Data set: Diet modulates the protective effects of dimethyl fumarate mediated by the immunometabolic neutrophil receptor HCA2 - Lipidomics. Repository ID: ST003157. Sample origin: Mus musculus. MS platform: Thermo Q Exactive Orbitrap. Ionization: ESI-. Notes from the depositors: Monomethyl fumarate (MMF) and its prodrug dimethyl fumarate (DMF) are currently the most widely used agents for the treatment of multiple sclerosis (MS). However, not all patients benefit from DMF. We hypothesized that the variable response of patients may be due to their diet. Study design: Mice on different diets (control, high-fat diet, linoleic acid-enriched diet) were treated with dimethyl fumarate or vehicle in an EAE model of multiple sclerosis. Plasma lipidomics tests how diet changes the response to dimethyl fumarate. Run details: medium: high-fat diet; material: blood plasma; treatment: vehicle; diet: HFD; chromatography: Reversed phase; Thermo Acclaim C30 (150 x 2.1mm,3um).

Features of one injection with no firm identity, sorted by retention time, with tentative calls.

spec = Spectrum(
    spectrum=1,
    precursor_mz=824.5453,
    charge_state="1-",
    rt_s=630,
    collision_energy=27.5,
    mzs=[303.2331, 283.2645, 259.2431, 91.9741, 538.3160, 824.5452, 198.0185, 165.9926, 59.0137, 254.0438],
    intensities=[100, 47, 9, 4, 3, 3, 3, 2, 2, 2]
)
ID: Likely formula C45H80NO10P ([M-H]-, ion C45H79NO10P-). Class: Glycerophospholipids.
Possible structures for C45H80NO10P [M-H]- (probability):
  9% CCCCCC=CCC=CCC=CCC=CCCCC(=O)OC(COC(=O)CCCCCCCCCCCCCCCCC)COP(=O)(O)OCCNCC(=O)O
  3% CCCCCC=CCC=CCC=CCC=CCCCC(=O)OC(COC(=O)CCCCCCCCCCCCCCCCC)COP(=O)(O)OCCNC(=O)OC (in silico)
  88% other
Peaks:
  824.5452 precursor
  303.2331 C20H31O2-
  283.2645 C18H35O2-
  259.2431 C19H31-

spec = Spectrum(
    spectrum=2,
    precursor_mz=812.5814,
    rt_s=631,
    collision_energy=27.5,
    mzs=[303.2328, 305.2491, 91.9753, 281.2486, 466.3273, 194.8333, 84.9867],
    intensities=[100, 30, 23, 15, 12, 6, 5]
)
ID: Tentatively the lipid PC O-36:4 (C44H82NO7P, [M+HCOO]-).
Peaks:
  305.2491 C20H33O2-
  303.2328 C20H31O2-
  281.2486 C18H33O2-

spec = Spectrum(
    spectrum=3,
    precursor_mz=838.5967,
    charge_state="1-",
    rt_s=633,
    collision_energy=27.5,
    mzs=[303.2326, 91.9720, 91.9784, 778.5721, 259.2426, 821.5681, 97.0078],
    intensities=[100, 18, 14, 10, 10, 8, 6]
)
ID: Likely formula C46H84NO7P ([M+HCOO]-, ion C47H85NO9P-). Class: Glycerophospholipids.
Peaks:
  821.5681 C47H82O9P- (loss of NH3)
  303.2326 C20H31O2-
  259.2426 C19H31-

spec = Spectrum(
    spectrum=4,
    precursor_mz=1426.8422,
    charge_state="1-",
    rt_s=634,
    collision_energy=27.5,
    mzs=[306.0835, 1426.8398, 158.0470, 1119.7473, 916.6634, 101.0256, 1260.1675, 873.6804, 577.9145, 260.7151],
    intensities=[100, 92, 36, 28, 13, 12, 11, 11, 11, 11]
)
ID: Likely formula C69H125N3O27 ([M-H]-, ion C69H124N3O27-). Class: Sphingolipids.
Possible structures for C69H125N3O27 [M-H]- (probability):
  43% CCCCCCCCCCCCCC=CC(O)C(COC1OC(CO)C(OC2OC(CO)C(OC3OC(CO)C(O)C(O)C3NC(C)=O)C(OC3(C(=O)O)CC(O)C(NC(=O)CO)C(C(O)C(O)CO)O3)C2O)C(O)C1O)NC(=O)CCCCCCCCCCCCCCCCCCC
  57% other
Peaks:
  1426.8398 precursor
  306.0835 C11H16NO9-
  158.0470 C6H8NO4-
  101.0256 C4H5O3-

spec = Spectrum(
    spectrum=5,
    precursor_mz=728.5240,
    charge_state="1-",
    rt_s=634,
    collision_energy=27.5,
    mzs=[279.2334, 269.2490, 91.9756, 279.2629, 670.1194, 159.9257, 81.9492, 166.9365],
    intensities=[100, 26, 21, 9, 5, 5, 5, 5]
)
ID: Likely formula C40H76NO8P ([M-H]-, ion C40H75NO8P-). Class: Glycerophospholipids.
Peaks:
  279.2334 C18H31O2-
  269.2490 C17H33O2-

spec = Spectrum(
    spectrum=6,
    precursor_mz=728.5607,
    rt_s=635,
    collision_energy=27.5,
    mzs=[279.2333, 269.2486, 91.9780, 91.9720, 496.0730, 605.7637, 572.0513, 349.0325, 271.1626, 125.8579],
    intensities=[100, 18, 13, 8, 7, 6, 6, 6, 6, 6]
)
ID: Likely formula C41H80NO7P ([M-H]-, ion C41H79NO7P-). Class: Glycerophospholipids. The spectrum may be mixed.
Peaks:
  279.2333 C18H31O2-
  269.2486 C17H33O2-

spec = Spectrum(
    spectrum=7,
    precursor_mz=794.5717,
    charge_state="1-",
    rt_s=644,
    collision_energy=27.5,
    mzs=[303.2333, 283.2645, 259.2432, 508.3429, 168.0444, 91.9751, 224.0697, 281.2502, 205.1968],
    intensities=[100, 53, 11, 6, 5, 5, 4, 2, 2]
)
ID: Likely formula C45H82NO8P ([M-H]-, ion C45H81NO8P-). Class: Glycerophospholipids.
Possible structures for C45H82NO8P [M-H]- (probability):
  30% PE-NMe2(18:0/20:4(5Z,8Z,11Z,14Z)), CCCCCC=CCC=CCC=CCC=CCCCC(=O)OC(COC(=O)CCCCCCCCCCCCCCCCC)COP(=O)(O)OCCN(C)C
  10% PE-NMe2(20:4(8Z,11Z,14Z,17Z)/18:0), CCC=CCC=CCC=CCC=CCCCCCCC(=O)OCC(COP(=O)(O)OCCN(C)C)OC(=O)CCCCCCCCCCCCCCCCC
  60% other
Peaks:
  508.3429 C25H51NO7P-
  303.2333 C20H31O2-
  283.2645 C18H35O2-
  259.2432 C19H31-
  168.0444 C4H11NO4P-

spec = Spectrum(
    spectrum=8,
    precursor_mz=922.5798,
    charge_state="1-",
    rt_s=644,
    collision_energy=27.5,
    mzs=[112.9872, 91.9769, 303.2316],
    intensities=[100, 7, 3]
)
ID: Ion formula probably C50H85NO12P-. A better scan would help confirm this.

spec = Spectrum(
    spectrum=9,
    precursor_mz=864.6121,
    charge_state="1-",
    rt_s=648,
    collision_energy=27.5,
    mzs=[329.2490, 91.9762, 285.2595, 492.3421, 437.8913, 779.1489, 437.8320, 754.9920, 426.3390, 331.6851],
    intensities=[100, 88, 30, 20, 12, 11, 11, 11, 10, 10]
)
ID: Likely the lipid PC O-40:6 (C48H86NO7P, [M+HCOO]-).
Peaks:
  492.3421 C29H49O4P-•
  329.2490 C22H33O2-
  285.2595 C21H33-

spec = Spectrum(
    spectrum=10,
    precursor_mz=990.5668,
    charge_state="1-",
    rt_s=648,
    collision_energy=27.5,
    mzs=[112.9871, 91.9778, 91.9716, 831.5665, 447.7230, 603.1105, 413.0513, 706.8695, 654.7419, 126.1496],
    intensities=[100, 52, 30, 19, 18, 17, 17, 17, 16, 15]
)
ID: Ion formula probably C51H86NNaO14P-. Another ion of the same compound would help confirm this. Some main peaks are unassigned, so the spectrum may be mixed.

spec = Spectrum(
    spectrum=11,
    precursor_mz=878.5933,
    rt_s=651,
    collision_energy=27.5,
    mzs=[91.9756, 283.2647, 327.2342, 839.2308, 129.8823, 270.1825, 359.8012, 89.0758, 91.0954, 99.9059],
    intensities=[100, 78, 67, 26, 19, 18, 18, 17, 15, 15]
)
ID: Tentatively the lipid PC 40:6 (C48H84NO8P, [M+HCOO]-).
Peaks:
  327.2342 C22H31O2-
  283.2647 C18H35O2-

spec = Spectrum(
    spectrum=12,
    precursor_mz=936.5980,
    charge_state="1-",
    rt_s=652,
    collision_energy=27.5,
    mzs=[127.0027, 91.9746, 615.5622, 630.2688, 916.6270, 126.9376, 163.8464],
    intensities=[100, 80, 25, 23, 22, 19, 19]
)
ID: Ion formula probably C49H88NNaO12P-. Another ion of the same compound would help confirm this.
Peaks:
  127.0027 C3H4NaO4-

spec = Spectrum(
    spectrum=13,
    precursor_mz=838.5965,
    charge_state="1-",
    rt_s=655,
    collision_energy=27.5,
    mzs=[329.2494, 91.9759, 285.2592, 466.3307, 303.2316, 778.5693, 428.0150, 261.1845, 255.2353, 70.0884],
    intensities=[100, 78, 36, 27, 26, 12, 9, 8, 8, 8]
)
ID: Tentatively the lipid PC O-38:5 (C46H84NO7P, [M+HCOO]-).
Peaks:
  466.3307 C23H49NO6P-
  329.2494 C22H33O2-
  285.2592 C21H33-
  255.2353 C16H31O2-

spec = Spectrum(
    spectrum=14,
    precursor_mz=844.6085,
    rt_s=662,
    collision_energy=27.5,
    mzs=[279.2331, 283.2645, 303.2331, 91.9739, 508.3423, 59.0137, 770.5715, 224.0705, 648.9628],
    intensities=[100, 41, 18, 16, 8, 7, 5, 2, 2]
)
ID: Tentatively the lipid PC 36:2 (C44H84NO8P, [M+CH3COO]-). The spectrum may be mixed.
Peaks:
  770.5715 C43H81NO8P- (loss of C3H6O2)
  508.3423 C25H51NO7P-
  303.2331 C20H31O2-
  283.2645 C18H35O2-
  279.2331 C18H31O2-
  59.0137 C2H3O2-

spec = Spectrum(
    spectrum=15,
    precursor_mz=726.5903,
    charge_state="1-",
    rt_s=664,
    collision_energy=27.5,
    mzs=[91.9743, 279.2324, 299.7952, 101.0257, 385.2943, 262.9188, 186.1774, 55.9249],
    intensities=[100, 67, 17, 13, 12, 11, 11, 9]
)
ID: Ion formula probably C42H80NO8-. Class: Sphingolipids.
Peaks:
  385.2943 C29H37-
  279.2324 C18H31O2-
  101.0257 C4H5O3-

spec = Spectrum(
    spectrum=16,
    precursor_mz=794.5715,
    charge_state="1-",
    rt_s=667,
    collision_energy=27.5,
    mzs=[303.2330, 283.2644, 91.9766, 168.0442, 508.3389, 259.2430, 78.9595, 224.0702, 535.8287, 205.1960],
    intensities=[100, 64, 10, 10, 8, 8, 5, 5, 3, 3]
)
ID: Likely formula C45H82NO8P ([M-H]-, ion C45H81NO8P-). Class: Glycerophospholipids.
Possible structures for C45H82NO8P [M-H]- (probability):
  30% PE-NMe2(18:0/20:4(5Z,8Z,11Z,14Z)), CCCCCC=CCC=CCC=CCC=CCCCC(=O)OC(COC(=O)CCCCCCCCCCCCCCCCC)COP(=O)(O)OCCN(C)C
  10% PE-NMe2(20:4(8Z,11Z,14Z,17Z)/18:0), CCC=CCC=CCC=CCC=CCCCCCCC(=O)OCC(COP(=O)(O)OCCN(C)C)OC(=O)CCCCCCCCCCCCCCCCC
  60% other
Peaks:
  508.3389 C25H51NO7P-
  303.2330 C20H31O2-
  283.2644 C18H35O2-
  259.2430 C19H31-
  224.0702 C7H15NO5P-
  168.0442 C4H11NO4P-
  78.9595 O3P-

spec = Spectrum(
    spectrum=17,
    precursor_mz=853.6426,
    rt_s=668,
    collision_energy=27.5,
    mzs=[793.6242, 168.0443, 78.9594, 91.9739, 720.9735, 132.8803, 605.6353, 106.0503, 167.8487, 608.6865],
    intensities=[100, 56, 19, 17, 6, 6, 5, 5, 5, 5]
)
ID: Likely the lipid SM 42:4;O2 (C47H89N2O6P, [M+HCOO]-).
Peaks:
  793.6242 C46H86N2O6P- (loss of C2H4O2)
  605.6353 C40H81N2O-
  168.0443 C4H11NO4P-
  106.0503 C3H8NO3-
  78.9594 O3P-

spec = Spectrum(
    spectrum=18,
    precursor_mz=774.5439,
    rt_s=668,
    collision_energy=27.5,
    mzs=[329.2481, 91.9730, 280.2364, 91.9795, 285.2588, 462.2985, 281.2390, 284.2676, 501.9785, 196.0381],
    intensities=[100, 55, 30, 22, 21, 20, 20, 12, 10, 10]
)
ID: Likely formula C45H78NO7P ([M-H]-, ion C45H77NO7P-). Class: Glycerophospholipids.
Peaks:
  462.2985 C23H45NO6P-
  329.2481 C22H33O2-
  285.2588 C21H33-
  196.0381 C5H11NO5P-

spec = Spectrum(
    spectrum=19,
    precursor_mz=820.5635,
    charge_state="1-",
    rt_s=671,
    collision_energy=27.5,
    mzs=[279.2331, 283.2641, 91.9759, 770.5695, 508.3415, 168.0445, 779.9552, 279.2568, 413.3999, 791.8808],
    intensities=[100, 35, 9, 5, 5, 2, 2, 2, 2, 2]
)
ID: Tentatively the lipid PC 36:2 (C44H84NO8P, [M+Cl]-).
Peaks:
  283.2641 C18H35O2-
  279.2331 C18H31O2-

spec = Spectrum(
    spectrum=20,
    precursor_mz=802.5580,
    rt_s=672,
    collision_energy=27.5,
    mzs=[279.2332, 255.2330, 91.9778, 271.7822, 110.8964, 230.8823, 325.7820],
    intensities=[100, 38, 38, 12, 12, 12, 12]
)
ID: Tentatively the lipid PE 36:2 (C41H78NO8P, [M+CH3COO]-). Another ion of the same compound would help confirm this.
Peaks:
  279.2332 C18H31O2-
  255.2330 C16H31O2-

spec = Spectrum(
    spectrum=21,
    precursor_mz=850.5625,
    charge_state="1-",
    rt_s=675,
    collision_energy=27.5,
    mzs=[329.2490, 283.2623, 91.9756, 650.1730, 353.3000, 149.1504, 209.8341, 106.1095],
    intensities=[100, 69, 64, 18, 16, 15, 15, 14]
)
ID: Ion formula probably C45H82NNaO10P-. Another ion of the same compound would help confirm this.

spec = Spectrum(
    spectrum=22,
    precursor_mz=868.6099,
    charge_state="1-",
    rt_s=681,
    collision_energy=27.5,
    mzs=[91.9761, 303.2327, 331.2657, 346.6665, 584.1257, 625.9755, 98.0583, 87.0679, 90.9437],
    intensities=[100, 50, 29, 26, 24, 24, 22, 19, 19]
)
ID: Likely formula C47H86NO8P ([M+HCOO]-, ion C48H87NO10P-). Class: Glycerophospholipids. A better scan would help confirm this.
Peaks:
  331.2657 C22H35O2-
  303.2327 C20H31O2-

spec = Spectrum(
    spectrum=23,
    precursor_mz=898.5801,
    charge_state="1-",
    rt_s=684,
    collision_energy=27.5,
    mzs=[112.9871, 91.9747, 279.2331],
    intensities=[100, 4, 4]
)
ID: Ion formula probably C46H86NNaO12P-. Another ion of the same compound would help confirm this.
Peaks:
  112.9871 C2H2NaO4-

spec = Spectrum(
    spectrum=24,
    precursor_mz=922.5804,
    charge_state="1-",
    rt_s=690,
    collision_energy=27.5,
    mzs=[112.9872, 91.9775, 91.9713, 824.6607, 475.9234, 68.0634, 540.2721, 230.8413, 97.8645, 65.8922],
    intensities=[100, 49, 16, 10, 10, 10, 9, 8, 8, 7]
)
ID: Ion formula probably C48H86NNaO12P-. Another ion of the same compound would help confirm this.
Peaks:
  112.9872 C4HO4-

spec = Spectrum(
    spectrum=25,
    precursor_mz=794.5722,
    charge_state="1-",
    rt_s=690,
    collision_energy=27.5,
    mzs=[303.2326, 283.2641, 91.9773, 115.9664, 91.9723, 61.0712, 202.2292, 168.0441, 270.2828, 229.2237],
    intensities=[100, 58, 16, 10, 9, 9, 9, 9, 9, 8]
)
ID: Likely formula C45H82NO8P ([M-H]-, ion C45H81NO8P-). Class: Glycerophospholipids. A better scan would help confirm this.
Possible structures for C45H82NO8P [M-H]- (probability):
  30% PE-NMe2(18:0/20:4(5Z,8Z,11Z,14Z)), CCCCCC=CCC=CCC=CCC=CCCCC(=O)OC(COC(=O)CCCCCCCCCCCCCCCCC)COP(=O)(O)OCCN(C)C
  9% PE-NMe2(20:4(8Z,11Z,14Z,17Z)/18:0), CCC=CCC=CCC=CCC=CCCCCCCC(=O)OCC(COP(=O)(O)OCCN(C)C)OC(=O)CCCCCCCCCCCCCCCCC
  61% other
Peaks:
  303.2326 C20H31O2-
  283.2641 C18H35O2-
  270.2828 C17H36NO-
  168.0441 C4H11NO4P-

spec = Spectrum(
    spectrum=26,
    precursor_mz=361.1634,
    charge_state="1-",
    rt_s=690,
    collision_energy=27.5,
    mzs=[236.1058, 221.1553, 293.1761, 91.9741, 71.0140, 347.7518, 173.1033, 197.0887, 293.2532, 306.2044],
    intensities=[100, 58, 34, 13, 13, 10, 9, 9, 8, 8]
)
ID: Ranked ion formulas (unconfirmed): C20H25O6-, score 0.22. Low-mass fragments fit 71.0140 C3H3O2-.

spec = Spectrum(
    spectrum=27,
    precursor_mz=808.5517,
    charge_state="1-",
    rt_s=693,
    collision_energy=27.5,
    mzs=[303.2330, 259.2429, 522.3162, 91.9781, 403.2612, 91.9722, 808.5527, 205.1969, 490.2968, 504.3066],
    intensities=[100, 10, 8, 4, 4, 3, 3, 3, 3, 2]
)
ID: Likely formula C45H80NO9P ([M-H]-, ion C45H79NO9P-). Class: Glycerophospholipids.
Possible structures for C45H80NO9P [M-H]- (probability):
  19% CCCCCC=CCC=CCC=CCC=CCCCC(=O)OC(COC(C)=O)COP(=O)(O)OCCNC(=O)CCCCCCCCCCCCCCCCC
  12% CCCCCC=CCC=CCC=CCC=CCCCC(=O)OCC(COP(=O)(O)OCCNC(=O)CCCCCCCCCCCCCCCCC)OC(C)=O
  3% CCCCCC=CCC=CCC=CCC=CCCCC(=O)OCC(COP(=O)(O)OCCNC(=O)CCCCCCC)OC(=O)CCCCCCCCCCC
  3% CCCCCC=CCC=CCC=CCC=CCCCC(=O)OCC(COP(=O)(O)OCCNC(=O)CCCCC)OC(=O)CCCCCCCCCCCCC
  63% other
Peaks:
  808.5527 precursor
  303.2330 C20H31O2-
  259.2429 C19H31-

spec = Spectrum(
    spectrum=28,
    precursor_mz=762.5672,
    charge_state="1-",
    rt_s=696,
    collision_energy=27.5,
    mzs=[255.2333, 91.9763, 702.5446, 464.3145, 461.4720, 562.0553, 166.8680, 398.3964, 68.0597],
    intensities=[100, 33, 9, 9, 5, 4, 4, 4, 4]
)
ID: Likely formula C40H80NO7P ([M+HCOO]-, ion C41H81NO9P-). Class: Glycerophospholipids.
Peaks:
  702.5446 C39H77NO7P- (loss of C2H4O2)
  464.3145 C23H47NO6P-
  461.4720 C32H61O-
  255.2333 C16H31O2-

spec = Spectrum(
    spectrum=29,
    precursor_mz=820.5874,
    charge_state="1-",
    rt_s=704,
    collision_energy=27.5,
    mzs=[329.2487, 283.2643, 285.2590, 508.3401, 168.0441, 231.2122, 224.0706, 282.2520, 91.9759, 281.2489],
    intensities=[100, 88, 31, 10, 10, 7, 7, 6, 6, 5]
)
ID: Likely formula C47H84NO8P ([M-H]-, ion C47H83NO8P-). Class: Glycerophospholipids.
Possible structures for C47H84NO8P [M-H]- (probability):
  22% CCCCCC=CCC=CCC=CCC=CCC=CCCC(=O)OCC(COP(=O)(O)OCCN(C)C)OC(=O)CCCCCCCCCCCCCCCCC
  17% CCCCCC=CCC=CCC=CCC=CCC=CCCC(=O)OC(COC(=O)CCCCCCCCCCCCCCCCC)COP(=O)(O)OCCN(C)C
  61% other
Peaks:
  508.3401 C25H51NO7P-
  329.2487 C22H33O2-
  285.2590 C21H33-
  283.2643 C18H35O2-
  281.2489 C18H33O2-
  231.2122 C17H27-
  224.0706 C7H15NO5P-
  168.0441 C4H11NO4P-

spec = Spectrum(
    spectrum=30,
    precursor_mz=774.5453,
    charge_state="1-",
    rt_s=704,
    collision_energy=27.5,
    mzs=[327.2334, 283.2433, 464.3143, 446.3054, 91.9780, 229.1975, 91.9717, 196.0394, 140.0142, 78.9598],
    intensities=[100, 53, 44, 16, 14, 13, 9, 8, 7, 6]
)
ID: Tentatively the lipid PE O-40:7 (C45H78NO7P, [M-H]-).
Peaks:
  464.3143 C23H47NO6P-
  446.3054 C23H45NO5P-
  283.2433 C21H31-
  229.1975 C17H25-
  196.0394 C5H11NO5P-
  78.9598 O3P-

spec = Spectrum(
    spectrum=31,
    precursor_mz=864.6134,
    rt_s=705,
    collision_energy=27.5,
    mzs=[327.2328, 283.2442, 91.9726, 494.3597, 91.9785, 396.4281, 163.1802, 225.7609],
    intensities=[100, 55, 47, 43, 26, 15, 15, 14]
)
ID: Tentatively the lipid PC O-40:6 (C48H86NO7P, [M+HCOO]-).
Peaks:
  494.3597 C25H53NO6P-
  283.2442 C21H31-

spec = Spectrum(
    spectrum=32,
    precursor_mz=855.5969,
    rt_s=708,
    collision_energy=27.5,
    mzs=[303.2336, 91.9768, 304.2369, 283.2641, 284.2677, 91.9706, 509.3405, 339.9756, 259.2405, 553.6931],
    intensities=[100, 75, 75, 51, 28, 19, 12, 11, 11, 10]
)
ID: Composition C47H85NO10P-; not identified further. What was isolated is the M+1 isotope of that ion.

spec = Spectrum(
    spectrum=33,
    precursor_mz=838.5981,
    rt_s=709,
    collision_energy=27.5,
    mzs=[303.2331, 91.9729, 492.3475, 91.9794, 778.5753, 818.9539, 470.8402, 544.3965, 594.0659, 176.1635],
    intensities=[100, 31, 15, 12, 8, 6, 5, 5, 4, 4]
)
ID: Likely formula C46H84NO7P ([M+HCOO]-, ion C47H85NO9P-). Class: Glycerophospholipids.
Peaks:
  778.5753 C45H81NO7P- (loss of C2H4O2)
  492.3475 C25H51NO6P-
  303.2331 C20H31O2-

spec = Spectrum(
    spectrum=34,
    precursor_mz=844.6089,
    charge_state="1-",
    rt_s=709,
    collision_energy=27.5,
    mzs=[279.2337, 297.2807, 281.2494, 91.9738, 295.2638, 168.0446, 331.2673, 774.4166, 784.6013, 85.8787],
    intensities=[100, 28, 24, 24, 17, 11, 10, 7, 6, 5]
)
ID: Ion formula probably C46H87NO10P-.
Peaks:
  331.2673 C22H35O2-
  297.2807 C19H37O2-
  295.2638 C19H35O2-
  281.2494 C18H33O2-
  279.2337 C18H31O2-
  168.0446 C4H11NO4P-
